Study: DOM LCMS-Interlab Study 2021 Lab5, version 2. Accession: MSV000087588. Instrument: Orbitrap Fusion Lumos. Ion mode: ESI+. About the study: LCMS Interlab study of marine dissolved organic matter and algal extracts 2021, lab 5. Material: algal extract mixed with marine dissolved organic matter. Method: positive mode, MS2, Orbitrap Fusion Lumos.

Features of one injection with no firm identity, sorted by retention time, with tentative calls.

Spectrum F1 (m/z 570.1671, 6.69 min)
85.028 | 7 = C4H5O2+; 103.039 | 100 = C4H7O3+; 113.023 | 99 = C5H5O3+; 131.034 | 17 = C5H7O4+; 163.060 | 19 = C6H11O5+; 243.050 | 43 = C10H11O7+; 261.060 | 17 = C10H13O8+; 293.086 | 13 = C11H17O9+; 391.087 | 7 = C15H19O12+ (loss of C6H13NO5); 535.218 | 7
Interpretation: C21H32NO17+; most likely C21H28O17 as [M+NH4]+. No structure assigned. Class: Carboxylic acids and derivatives. Estimated probability 0.90.

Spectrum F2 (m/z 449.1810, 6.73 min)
339.123 | 14 = C20H19O5+ (loss of C3H10O4); 343.154 | 13 = C20H23O5+ (loss of C3H6O4); 357.133 | 14 = C20H21O6+ (loss of C3H8O3); 371.149 | 18 = C21H23O6+ (loss of C2H6O3); 389.160 | 20 = C21H25O7+ (loss of C2H4O2); 399.144 | 13 = C22H23O7+ (loss of CH6O2); 417.155 | 22; 431.171 | 21; 431.207 | 15; 449.179 | 100 = C23H29O9+ precursor
Interpretation: Ion formula C23H29O9+; adduct and structure open. Estimated probability 0.99.

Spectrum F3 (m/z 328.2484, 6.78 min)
95.085 | 23 = C7H11+; 123.080 | 23 = C8H11O+; 140.107 | 49 = C8H14NO+ (loss of C10H20O3); 141.091 | 27 = C8H13O2+ (loss of C10H21NO2); 141.110 | 39; 158.117 | 100 = C8H16NO2+ (loss of C10H18O2); 159.121 | 79; 176.128 | 46 = C8H18NO3+ (loss of C10H16O); 177.131 | 40; 312.225 | 22
Interpretation: Tentatively CC(C)CC1NC(=O)CCCCCCCC(C)OC(=O)CC1O or a related isomer (C18H33NO4, [M+H]+). Estimated probability 0.60.

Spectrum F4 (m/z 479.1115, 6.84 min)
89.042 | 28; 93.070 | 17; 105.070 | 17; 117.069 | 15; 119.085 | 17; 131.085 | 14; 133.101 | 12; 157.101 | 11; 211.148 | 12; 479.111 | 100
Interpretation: Low-mass fragments fit 157.101 C12H13+, 133.101 C10H13+, 131.085 C10H11+, 119.085 C9H11+, 117.069 C9H9+, 105.070 C8H9+, 93.070 C7H9+. Formula candidates: C21H23N2O9S+, score 0.42.

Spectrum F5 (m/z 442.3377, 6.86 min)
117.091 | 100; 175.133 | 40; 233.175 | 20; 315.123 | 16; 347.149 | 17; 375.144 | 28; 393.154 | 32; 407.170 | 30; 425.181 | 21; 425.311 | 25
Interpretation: Likely PPG (7), CC(O)COC(C)COC(C)COC(C)COC(C)COC(C)COC(C)CO or a close isomer (C21H44O8, [M+NH4]+). Some main peaks are unassigned, so the spectrum may be mixed.

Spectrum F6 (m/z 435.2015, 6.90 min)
343.154 | 27 = C20H23O5+ (loss of C3H8O3); 357.133 | 34 = C20H21O6+ (loss of C3H10O2); 357.169 | 31 = C21H25O5+ (loss of C2H6O3); 375.144 | 32 = C20H23O7+ (loss of C3H8O); 385.164 | 26 = C22H25O6+ (loss of CH6O2); 403.139 | 39; 403.175 | 29 = C22H27O7+ (loss of CH4O); 417.154 | 26; 417.191 | 36 = C23H29O7+ (loss of H2O); 435.201 | 100 = C23H31O8+ precursor
Interpretation: C23H31O8+; most likely C23H30O8 as [M+H]+. No structure assigned. Estimated probability 0.87.

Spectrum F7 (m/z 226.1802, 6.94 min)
55.054 | 62 = C4H7+ (loss of C9H17NO2); 69.070 | 60 = C5H9+ (loss of C8H15NO2); 81.070 | 81 = C6H9+ (loss of C7H15NO2); 93.070 | 76 = C7H9+ (loss of C6H15NO2); 95.085 | 61 = C7H11+ (loss of C6H13NO2); 107.085 | 64 = C8H11+ (loss of C5H13NO2); 121.101 | 100 = C9H13+ (loss of C4H11NO2); 149.096 | 92 = C10H13O+ (loss of C3H11NO); 181.178 | 76; 199.111 | 65
Interpretation: Ion formula C13H24NO2+; adduct and structure open. A better scan would help confirm this. Estimated probability 0.98.

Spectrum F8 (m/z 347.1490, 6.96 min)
227.105 | 40 = C15H15O2+ (loss of C4H8O4); 241.121 | 34 = C16H17O2+ (loss of C3H6O4); 255.137 | 27 = C17H19O2+ (loss of C2H4O4); 269.116 | 32 = C17H17O3+ (loss of C2H6O3); 287.126 | 53 = C17H19O4+ (loss of C2H4O2); 301.142 | 32; 315.121 | 26; 329.137 | 29 = C19H21O5+ (loss of H2O); 329.173 | 30; 347.147 | 100 = C19H23O6+ precursor
Interpretation: C19H23O6+; most likely C19H22O6 as [M+H]+. No structure assigned. Estimated probability 0.85.

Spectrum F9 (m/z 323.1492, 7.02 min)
185.096 | 54 = C13H13O+ (loss of C4H10O5); 203.106 | 69 = C13H15O2+ (loss of C4H8O4); 217.086 | 54 = C13H13O3+ (loss of C4H10O3); 217.122 | 50 = C14H17O2+ (loss of C3H6O4); 231.101 | 74 = C14H15O3+ (loss of C3H8O3); 245.117 | 70 = C15H17O3+ (loss of C2H6O3); 263.127 | 80 = C15H19O4+ (loss of C2H4O2); 291.122 | 52 = C16H19O5+ (loss of CH4O); 305.150 | 100; 323.148 | 81 = C17H23O6+ precursor
Interpretation: C17H23O6+; most likely C17H22O6 as [M+H]+. No structure assigned. Estimated probability 0.86.

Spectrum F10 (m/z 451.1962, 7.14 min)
289.293 | 72; 313.143 | 34 = C19H21O4+ (loss of C4H10O5); 327.122 | 29; 373.165 | 33 = C21H25O6+ (loss of C2H6O3); 391.175 | 34 = C21H27O7+ (loss of C2H4O2); 401.159 | 37 = C22H25O7+ (loss of CH6O2); 419.134 | 34; 419.170 | 37 = C22H27O8+ (loss of CH4O); 433.185 | 37 = C23H29O8+ (loss of H2O); 451.196 | 100 = C23H31O9+ precursor
Interpretation: Ion formula probably C23H31O9+. Estimated probability 0.87.

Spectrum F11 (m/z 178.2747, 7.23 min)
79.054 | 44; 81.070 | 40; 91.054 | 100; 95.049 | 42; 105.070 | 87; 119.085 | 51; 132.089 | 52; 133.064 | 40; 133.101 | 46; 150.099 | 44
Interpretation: Not annotated.

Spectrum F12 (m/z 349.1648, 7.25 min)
229.085 | 34 = C14H13O3+ (loss of C5H12O3); 229.121 | 41 = C15H17O2+ (loss of C4H8O4); 243.136 | 34 = C16H19O2+ (loss of C3H6O4); 257.079 | 33; 271.131 | 44; 289.105 | 39; 289.142 | 46; 317.137 | 37; 331.152 | 40; 349.162 | 100 = C19H25O6+ precursor
Interpretation: C19H25O6+; most likely C19H24O6 as [M+H]+. No structure assigned. Estimated probability 0.71.

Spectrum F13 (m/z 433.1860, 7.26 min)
295.133 | 13 = C19H19O3+ (loss of C4H10O5); 341.138 | 12 = C20H21O5+ (loss of C3H8O3); 355.154 | 21 = C21H23O5+ (loss of C2H6O3); 373.165 | 20; 383.149 | 13 = C22H23O6+ (loss of CH6O2); 387.180 | 13 = C22H27O6+ (loss of CH2O2); 401.160 | 25 = C22H25O7+ (loss of CH4O); 415.175 | 23 = C23H27O7+ (loss of H2O); 415.211 | 13; 433.185 | 100 = C23H29O8+ precursor
Interpretation: C23H29O8+; most likely C23H28O8 as [M+H]+. No structure assigned. Estimated probability 0.76.

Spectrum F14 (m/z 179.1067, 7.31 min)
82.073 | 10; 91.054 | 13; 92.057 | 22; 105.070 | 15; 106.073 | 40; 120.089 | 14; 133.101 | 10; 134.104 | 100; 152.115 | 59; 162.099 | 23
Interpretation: Ion formula probably C11H15O2+. Some main peaks are unassigned, so the spectrum may be mixed.

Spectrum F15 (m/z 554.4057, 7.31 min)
156.101 | 7 = C8H14NO2+; 312.216 | 9 = C17H30NO4+; 444.347 | 5 = C28H46NO3+ (loss of C3H10O4); 462.357 | 7 = C28H48NO4+ (loss of C3H8O3); 480.368 | 4 = C28H50NO5+ (loss of C3H6O2); 500.372 | 4 = C31H50NO4+ (loss of 3 H2O); 518.383 | 18 = C31H52NO5+ (loss of 2 H2O); 519.222 | 4; 536.394 | 20 = C31H54NO6+ (loss of H2O); 554.404 | 100 = C31H56NO7+ precursor
Interpretation: Ion formula probably C31H56NO7+. A better scan would help confirm this. Estimated probability 0.90.
